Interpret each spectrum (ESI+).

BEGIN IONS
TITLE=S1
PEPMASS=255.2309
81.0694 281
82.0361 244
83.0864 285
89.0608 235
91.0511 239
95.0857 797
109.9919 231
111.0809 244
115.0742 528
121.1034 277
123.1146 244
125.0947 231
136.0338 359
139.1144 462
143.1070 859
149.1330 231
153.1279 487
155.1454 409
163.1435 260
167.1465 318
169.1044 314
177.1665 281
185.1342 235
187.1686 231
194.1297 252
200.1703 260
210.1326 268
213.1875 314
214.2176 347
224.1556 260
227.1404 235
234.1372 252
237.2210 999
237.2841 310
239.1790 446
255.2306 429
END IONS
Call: Precursor loses H2O to 237.2210, C5H8 to 187.1686. Tentative composition C16H31O2+. Much of the strong signal is not assigned to this ion. tR 6.2 min.

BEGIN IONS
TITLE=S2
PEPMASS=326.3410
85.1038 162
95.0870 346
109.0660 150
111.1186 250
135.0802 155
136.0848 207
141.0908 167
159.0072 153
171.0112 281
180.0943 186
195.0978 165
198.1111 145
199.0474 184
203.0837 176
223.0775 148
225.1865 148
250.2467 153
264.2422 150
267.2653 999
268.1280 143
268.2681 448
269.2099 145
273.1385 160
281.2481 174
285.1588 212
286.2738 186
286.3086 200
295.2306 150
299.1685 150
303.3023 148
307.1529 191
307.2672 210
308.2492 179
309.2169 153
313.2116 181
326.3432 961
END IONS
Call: Unassigned. tR 6.3 min.

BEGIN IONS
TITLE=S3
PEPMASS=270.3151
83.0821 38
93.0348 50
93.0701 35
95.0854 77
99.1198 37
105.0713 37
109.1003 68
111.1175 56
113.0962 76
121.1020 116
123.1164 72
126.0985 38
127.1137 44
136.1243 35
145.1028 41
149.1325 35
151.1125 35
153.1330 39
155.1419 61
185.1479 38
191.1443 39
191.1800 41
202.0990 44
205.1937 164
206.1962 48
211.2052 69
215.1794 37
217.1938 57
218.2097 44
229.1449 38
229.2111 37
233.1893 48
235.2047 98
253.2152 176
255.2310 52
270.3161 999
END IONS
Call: Tentative composition C18H40N+. This scan alone may not settle the call. tR 6.3 min.

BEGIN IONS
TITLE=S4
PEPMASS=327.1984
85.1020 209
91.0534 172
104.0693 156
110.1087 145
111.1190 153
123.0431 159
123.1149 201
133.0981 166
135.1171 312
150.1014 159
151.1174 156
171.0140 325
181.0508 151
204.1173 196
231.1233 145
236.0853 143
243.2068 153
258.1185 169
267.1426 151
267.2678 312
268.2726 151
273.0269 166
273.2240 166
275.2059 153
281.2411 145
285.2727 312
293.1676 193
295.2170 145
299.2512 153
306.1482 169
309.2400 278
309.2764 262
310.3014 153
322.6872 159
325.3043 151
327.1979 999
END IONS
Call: Tentative composition C18H31O3S+. This scan alone may not settle the call. Much of the strong signal is not assigned to this ion. tR 6.3 min.

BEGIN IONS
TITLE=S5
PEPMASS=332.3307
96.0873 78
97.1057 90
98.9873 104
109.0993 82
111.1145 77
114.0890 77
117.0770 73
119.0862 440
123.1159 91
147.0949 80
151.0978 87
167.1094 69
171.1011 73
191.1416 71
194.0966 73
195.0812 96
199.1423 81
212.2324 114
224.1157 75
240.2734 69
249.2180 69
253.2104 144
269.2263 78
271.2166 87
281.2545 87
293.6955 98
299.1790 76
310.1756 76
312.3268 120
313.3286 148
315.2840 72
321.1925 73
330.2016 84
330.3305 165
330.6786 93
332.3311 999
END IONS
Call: The ion is C23H42N+. This scan alone may not settle the call. tR 6.3 min.

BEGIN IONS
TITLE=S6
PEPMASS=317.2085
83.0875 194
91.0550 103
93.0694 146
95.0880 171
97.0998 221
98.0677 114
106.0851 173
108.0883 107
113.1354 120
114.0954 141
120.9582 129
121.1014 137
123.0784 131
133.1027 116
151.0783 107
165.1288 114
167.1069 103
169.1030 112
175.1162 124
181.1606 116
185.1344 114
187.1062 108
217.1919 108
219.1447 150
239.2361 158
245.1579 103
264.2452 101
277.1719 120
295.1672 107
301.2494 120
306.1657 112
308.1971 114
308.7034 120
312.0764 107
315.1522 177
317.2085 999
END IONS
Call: Tentative composition C18H30NaO3+. This ion alone may not settle the call. Much of the strong signal is not assigned to this ion. tR 6.3 min.

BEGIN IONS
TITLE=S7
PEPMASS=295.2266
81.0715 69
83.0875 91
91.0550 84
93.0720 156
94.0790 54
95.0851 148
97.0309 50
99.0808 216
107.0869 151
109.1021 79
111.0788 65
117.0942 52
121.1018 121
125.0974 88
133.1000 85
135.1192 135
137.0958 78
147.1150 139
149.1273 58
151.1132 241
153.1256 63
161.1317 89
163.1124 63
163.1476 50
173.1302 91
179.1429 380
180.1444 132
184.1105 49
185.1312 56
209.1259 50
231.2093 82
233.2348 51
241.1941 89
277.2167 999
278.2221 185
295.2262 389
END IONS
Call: Precursor loses H2O to 277.2167. C18H31O3+; most likely C18H30O3 as [M+H]+. No structure assigned. This scan alone may not settle the call. Estimated probability 0.79. tR 6.3 min.

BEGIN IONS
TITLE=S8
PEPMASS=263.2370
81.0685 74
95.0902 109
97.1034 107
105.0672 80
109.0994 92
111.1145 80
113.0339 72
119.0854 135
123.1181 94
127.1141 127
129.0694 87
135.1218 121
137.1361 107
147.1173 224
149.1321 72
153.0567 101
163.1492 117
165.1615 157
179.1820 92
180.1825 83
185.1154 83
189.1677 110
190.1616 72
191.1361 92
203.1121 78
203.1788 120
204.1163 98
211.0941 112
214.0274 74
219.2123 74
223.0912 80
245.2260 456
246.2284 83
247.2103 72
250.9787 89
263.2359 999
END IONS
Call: Precursor loses H2O to 245.2260. The ion is C18H31O+. tR 6.3 min.

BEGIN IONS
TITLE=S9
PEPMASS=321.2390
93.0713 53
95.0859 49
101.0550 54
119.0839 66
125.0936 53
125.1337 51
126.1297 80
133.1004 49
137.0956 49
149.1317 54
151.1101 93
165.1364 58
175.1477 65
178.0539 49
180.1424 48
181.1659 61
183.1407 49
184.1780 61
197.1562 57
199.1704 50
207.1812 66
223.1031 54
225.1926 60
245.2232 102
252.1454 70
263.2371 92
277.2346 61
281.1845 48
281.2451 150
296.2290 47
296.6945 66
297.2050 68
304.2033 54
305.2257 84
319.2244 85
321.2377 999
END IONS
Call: Tentative composition C18H34NaO3+. This ion alone may not settle the call. tR 6.3 min.

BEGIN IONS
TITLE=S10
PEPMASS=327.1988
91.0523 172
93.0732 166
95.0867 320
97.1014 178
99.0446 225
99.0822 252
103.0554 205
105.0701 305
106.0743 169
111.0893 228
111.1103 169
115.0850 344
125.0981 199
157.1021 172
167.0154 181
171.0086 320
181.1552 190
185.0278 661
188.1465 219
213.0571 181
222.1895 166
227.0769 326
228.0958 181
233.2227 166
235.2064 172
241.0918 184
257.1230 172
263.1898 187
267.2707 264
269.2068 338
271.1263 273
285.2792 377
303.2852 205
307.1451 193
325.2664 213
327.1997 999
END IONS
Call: Tentative composition C18H31O3S+. Much of the strong signal is not assigned to this ion. tR 6.3 min.

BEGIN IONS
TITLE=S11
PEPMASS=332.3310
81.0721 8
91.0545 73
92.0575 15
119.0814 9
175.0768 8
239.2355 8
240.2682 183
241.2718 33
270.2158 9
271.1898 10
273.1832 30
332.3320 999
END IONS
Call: [M]+ of C23H42N; a weak lead is Benzyl-dimethyl-tetradecylammonium, CCCCCCCCCCCCCC[N+](C)(C)Cc1ccccc1 or something close to it. This scan alone may not settle the call. Estimated probability 0.52. tR 6.4 min.
Possible structures (probability): Benzyl-dimethyl-tetradecylammonium, CCCCCCCCCCCCCC[N+](C)(C)Cc1ccccc1 as [M]+, p=0.52; Piptamine(antibiotic), CCCCCCCCCCCCCCCN(C)Cc1ccccc1 as [M+H]+, p=0.06; N-benzylhexadecan-1-amine, CCCCCCCCCCCCCCCCNCc1ccccc1 as [M+H]+, p=0.04; not listed, p=0.38

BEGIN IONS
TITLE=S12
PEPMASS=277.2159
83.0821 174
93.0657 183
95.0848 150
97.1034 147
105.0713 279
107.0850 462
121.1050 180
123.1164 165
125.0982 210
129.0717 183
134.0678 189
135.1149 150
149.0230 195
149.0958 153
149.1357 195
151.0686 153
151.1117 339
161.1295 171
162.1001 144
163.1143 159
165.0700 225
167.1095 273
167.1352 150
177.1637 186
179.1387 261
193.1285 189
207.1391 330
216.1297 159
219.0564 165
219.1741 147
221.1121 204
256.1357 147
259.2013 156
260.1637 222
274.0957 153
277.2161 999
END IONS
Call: Tentative composition C18H29O2+. Much of the strong signal is not assigned to this ion. tR 6.4 min.

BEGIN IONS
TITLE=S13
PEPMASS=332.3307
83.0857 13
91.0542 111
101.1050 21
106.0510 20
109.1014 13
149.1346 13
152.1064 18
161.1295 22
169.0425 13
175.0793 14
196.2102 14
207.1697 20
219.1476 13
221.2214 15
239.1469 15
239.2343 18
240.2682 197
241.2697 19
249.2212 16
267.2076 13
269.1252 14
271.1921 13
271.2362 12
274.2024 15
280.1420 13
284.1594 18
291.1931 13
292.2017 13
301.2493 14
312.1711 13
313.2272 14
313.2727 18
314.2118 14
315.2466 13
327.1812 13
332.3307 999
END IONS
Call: [M]+ of C23H42N; a weak lead is Benzyl-dimethyl-tetradecylammonium, CCCCCCCCCCCCCC[N+](C)(C)Cc1ccccc1 or something close to it. Class: Benzene and substituted derivatives. Estimated probability 0.62. tR 6.4 min.
Possible structures (probability): Benzyl-dimethyl-tetradecylammonium, CCCCCCCCCCCCCC[N+](C)(C)Cc1ccccc1 as [M]+, p=0.62; N-benzylhexadecan-1-amine, CCCCCCCCCCCCCCCCNCc1ccccc1 as [M+H]+, p=0.06; Piptamine(antibiotic), CCCCCCCCCCCCCCCN(C)Cc1ccccc1 as [M+H]+, p=0.05; not listed, p=0.27

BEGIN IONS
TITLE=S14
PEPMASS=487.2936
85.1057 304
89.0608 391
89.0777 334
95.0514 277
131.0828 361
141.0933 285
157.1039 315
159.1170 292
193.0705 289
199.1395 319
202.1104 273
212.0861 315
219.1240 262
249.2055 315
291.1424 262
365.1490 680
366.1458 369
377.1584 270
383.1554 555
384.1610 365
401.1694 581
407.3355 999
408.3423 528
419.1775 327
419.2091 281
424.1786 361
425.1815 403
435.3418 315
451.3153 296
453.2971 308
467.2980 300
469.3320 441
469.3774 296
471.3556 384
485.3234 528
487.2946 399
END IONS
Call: Precursor loses SO3 to 407.3355. Tentative composition C22H47O9S+. This scan alone may not settle the call. Much of the strong signal is not assigned to this ion. tR 6.4 min.

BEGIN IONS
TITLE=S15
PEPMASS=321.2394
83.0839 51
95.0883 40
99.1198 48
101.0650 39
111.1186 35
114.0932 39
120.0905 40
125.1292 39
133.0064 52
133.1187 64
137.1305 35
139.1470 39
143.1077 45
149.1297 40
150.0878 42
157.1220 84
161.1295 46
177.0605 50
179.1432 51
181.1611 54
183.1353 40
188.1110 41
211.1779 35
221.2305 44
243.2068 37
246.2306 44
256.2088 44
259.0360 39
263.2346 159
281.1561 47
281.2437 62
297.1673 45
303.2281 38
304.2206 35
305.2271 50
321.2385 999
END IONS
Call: Precursor loses H2O to 303.2281. By mass alone: 143.1077 C8H15O2+. tR 6.4 min.

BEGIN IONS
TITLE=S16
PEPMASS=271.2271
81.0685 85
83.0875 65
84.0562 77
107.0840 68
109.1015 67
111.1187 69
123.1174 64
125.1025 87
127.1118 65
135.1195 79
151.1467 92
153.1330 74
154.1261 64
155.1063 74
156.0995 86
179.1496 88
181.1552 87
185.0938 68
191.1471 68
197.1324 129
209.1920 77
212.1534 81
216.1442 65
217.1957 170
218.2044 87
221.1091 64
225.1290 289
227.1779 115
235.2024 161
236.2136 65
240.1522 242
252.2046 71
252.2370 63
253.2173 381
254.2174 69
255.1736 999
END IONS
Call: Precursor loses H2O to 253.2173, 3 H2O to 217.1957. Tentative composition C16H31O3+. Much of the strong signal is not assigned to this ion. tR 6.4 min.

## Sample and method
Organism: Homo sapiens
Mass spectrometer: maXis
Study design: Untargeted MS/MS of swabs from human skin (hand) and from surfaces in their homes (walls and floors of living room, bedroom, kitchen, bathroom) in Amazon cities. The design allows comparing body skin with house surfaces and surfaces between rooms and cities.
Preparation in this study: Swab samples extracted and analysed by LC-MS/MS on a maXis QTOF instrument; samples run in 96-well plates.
Material: skin of right hand
Study: Amazon skin and environmental samples
MassIVE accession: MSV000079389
